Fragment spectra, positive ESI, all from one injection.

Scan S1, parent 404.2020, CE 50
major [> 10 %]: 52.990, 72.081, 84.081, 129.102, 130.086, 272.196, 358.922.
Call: By mass alone: 129.102 C6H13N2O+, 84.081 C5H10N+, 72.081 C4H10N+. Possible markers: 84.081 (lysine or pipecolate immonium). Formula candidates: C17H30N3O8+ (65% of fragment height). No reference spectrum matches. Eluted at 12.3 min.

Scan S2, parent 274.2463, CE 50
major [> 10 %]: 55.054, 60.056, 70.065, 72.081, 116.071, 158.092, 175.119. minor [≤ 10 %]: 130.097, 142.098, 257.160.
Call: By mass alone: 72.081 C4H10N+, 70.065 C4H8N+, 55.054 C4H7+. Possible markers: 70.065 (proline immonium). No confident formula. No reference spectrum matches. The spectrum may be mixed. Eluted at 12.3 min.

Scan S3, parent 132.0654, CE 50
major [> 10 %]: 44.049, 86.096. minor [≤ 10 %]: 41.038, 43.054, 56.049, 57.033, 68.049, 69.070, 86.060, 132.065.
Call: Ion formula C5H10NO3+; adduct and structure open. Much of the strong signal is not assigned to this ion. The spectrum may be mixed. Eluted at 12.3 min.

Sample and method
Instrument: Thermo Orbitrap Exploris 240
Run type: pooled QC
This injection: material: Bacterial cells
Study: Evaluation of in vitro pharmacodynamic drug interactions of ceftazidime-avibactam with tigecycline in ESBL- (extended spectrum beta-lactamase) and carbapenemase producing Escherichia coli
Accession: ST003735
